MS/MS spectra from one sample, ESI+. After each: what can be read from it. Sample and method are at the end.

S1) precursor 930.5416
strong (>30%): 85.029 [C4H5O2+] 191.179 [C14H23+] 203.179 [C15H23+] 205.195 [C15H25+] 247.169 [C16H23O2+] 439.356 [C30H47O2+] 440.360
medium (5-30%): 95.086 [C7H11+] 97.029 [C5H5O2+] 109.101 [C8H13+] 121.101 127.039 [C6H7O3+] 133.050 [C5H9O4+] 135.117 [C10H15+] 145.049 [C6H9O4+] 149.132 [C11H17+] 189.164 [C14H21+] 192.183 201.164 [C15H21+] 261.185 [C17H25O2+] 393.351 [C29H45+] 411.362 [C29H47O+]
Identity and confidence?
Tentatively Nudicaucin B, CC1(C)CCC2(C(=O)OC3OC(CO)C(O)C(O)C3O)CCC3(C)C(=CCC4C5(C)CCC(OC6OCC(O)C(OC7OC(CO)C(O)C(O)C7O)C6O)C(C)(C)C5CCC43C)C2C1 or a related isomer (C47H76O17, [M+NH4]+). Class: Prenol lipids. Estimated probability 0.52. RT = 4.1 min

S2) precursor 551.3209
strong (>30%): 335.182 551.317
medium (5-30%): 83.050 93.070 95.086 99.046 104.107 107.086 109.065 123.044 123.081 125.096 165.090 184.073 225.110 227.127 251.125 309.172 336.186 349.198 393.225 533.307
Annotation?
By mass alone: 109.065 C7H9O+, 107.086 C8H11+, 104.107 C5H14NO+, 95.086 C7H11+, 93.070 C7H9+, 83.050 C5H7O+. Possible markers: 104.107 (choline). Formula: undetermined. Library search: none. RT = 4.1 min

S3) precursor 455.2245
strong (>30%): 455.225 [C21H36NaO9+ (precursor)]
medium (5-30%): 211.094 [C9H16NaO4+] 267.120 [C12H20NaO5+ (C9H16O4 lost)] 411.362
weak (<5%): 83.086 [C6H11+] 95.086 [C7H11+] 97.102 [C7H13+] 107.086 [C8H11+] 109.101 [C8H13+] 121.101 125.096 135.117 [C10H15+] 149.132 [C11H17+] 163.148 [C12H19+] 177.164 [C13H21+] 189.112 [C9H17O4+] 189.164 [C14H21+] 191.179 [C14H23+] 203.179 [C15H23+] 212.097 245.138 [C12H21O5+] 268.123
What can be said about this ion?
Tentative composition C21H36NaO9+. RT = 4.0 min

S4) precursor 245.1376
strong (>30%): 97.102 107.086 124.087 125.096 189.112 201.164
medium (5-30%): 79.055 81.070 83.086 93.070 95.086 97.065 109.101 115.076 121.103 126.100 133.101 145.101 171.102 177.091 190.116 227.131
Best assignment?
Losses from the precursor: C6H10O5 to 83.086. By mass alone: 171.102 C9H15O3+, 145.101 C11H13+, 124.087 C6H10N3+, 115.076 C6H11O2+, 109.101 C8H13+, 107.086 C8H11+, 97.102 C7H13+, 97.065 C6H9O+, 95.086 C7H11+, 93.070 C7H9+, 83.086 C6H11+, 81.070 C6H9+, 79.055 C6H7+. Formula candidates: C12H21O5+ (score 0.40, explains 76%). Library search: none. RT = 4.1 min

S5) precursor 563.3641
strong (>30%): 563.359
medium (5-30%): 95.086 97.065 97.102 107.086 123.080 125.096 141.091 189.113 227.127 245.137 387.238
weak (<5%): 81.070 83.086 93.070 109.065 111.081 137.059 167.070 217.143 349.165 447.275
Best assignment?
By mass alone: 141.091 C8H13O2+, 111.081 C7H11O+, 109.065 C7H9O+, 107.086 C8H11+, 97.102 C7H13+, 97.065 C6H9O+, 95.086 C7H11+, 93.070 C7H9+, 83.086 C6H11+, 81.070 C6H9+. Formula: undetermined. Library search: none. RT = 4.0 min

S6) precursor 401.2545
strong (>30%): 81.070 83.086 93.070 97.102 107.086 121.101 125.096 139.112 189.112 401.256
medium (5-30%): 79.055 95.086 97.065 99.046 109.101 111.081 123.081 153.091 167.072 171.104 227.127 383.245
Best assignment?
Losses from the precursor: H2O to 383.245. Formula candidates: C21H37O7+ (score 0.63, explains 90%). Top candidate: [M+H]+ of C21H36O7. Assuming C21H37O7+: assigned ions: 227.127 C12H19O4+, 189.112 C9H17O4+, 153.091 C9H13O2+, 139.112 C9H15O+, 111.081 C7H11O+, 109.101 C8H13+, 107.086 C8H11+, 97.102 C7H13+, 97.065 C6H9O+, 95.086 C7H11+, 93.070 C7H9+, 83.086 C6H11+, 81.070 C6H9+, 79.055 C6H7+. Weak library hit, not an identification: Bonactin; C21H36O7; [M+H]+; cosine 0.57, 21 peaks. RT = 4.1 min

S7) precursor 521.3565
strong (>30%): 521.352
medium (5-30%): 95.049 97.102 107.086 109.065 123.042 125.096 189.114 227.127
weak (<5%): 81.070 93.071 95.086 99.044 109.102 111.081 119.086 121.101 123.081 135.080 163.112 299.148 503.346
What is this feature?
Losses from the precursor: H2O to 503.346. By mass alone: 163.112 C11H15O+, 119.086 C9H11+, 111.081 C7H11O+, 109.102 C8H13+, 109.065 C7H9O+, 107.086 C8H11+, 99.044 C5H7O2+, 97.102 C7H13+, 95.086 C7H11+, 95.049 C6H7O+, 93.071 C7H9+, 81.070 C6H9+. Formula: undetermined. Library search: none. RT = 4.1 min

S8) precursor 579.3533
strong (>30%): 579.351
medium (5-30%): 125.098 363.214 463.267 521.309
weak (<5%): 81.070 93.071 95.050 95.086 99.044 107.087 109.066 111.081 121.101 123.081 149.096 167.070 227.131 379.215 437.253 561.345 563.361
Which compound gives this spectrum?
Tentative composition C32H51O9+. RT = 4.0 min

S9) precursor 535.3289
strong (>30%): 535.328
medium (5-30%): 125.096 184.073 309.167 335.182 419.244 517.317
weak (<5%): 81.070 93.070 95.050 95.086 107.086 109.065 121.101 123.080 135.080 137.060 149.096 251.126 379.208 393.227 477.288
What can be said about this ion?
Losses from the precursor: H2O to 517.317. By mass alone: 149.096 C10H13O+, 109.065 C7H9O+, 107.086 C8H11+, 95.086 C7H11+, 95.050 C6H7O+, 93.070 C7H9+, 81.070 C6H9+. Formula: undetermined. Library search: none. RT = 4.0 min

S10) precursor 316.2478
strong (>30%): 81.070 [C6H9+] 93.070 [C7H9+] 95.086 [C7H11+] 109.065 [C7H9O+] 111.081 [C7H11O+] 123.081 125.096 185.081
medium (5-30%): 83.086 [C6H11+] 91.055 [C7H7+] 95.051 99.045 [C5H7O2+] 99.081 [C6H11O+] 107.086 [C8H11+] 109.101 [C8H13+] 113.098 121.065 [C8H9O+ (C9H25NO3 lost)] 149.062 150.063 209.157 227.168 253.147
Which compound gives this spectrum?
Likely formula C17H30O4 ([M+NH4]+, ion C17H34NO4+). Estimated probability 0.78. RT = 4.0 min

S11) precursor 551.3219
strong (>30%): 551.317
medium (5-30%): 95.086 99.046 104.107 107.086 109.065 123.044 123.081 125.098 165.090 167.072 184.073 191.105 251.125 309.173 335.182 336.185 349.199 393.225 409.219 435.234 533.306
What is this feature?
By mass alone: 109.065 C7H9O+, 107.086 C8H11+, 104.107 C5H14NO+, 95.086 C7H11+. Possible markers: 104.107 (choline). Formula: undetermined. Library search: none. RT = 4.0 min

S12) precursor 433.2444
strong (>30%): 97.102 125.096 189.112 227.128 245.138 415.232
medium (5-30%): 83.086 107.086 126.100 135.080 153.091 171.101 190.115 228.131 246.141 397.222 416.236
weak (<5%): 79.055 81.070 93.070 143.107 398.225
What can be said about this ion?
Reads as magnesium adduct ion (MgC18H39N3O5S+). Estimated probability 0.54. RT = 4.1 min

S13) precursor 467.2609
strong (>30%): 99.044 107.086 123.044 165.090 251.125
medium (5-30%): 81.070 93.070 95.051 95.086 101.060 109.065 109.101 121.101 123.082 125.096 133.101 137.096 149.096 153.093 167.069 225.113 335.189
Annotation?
By mass alone: 149.096 C10H13O+, 137.096 C9H13O+, 109.101 C8H13+, 109.065 C7H9O+, 107.086 C8H11+, 101.060 C5H9O2+, 99.044 C5H7O2+, 95.086 C7H11+, 93.070 C7H9+, 81.070 C6H9+. Formula: undetermined. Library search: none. RT = 4.0 min

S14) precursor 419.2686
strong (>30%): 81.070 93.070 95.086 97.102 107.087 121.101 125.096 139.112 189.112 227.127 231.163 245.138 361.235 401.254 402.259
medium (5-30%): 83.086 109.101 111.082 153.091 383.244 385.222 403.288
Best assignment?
By mass alone: 139.112 C9H15O+, 109.101 C8H13+, 97.102 C7H13+, 95.086 C7H11+, 93.070 C7H9+, 83.086 C6H11+, 81.070 C6H9+. Formula: undetermined. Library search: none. RT = 4.2 min

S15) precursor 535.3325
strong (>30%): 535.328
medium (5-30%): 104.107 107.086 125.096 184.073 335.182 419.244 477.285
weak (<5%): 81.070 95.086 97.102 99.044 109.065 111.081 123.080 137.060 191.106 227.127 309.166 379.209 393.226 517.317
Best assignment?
By mass alone: 111.081 C7H11O+, 109.065 C7H9O+, 107.086 C8H11+, 104.107 C5H14NO+, 99.044 C5H7O2+, 97.102 C7H13+, 95.086 C7H11+, 81.070 C6H9+. Possible markers: 104.107 (choline). Formula: undetermined. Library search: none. RT = 4.1 min

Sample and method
Species: Homo sapiens
Mass spectrometer: Q Exactive
Material: skin swab
Dataset: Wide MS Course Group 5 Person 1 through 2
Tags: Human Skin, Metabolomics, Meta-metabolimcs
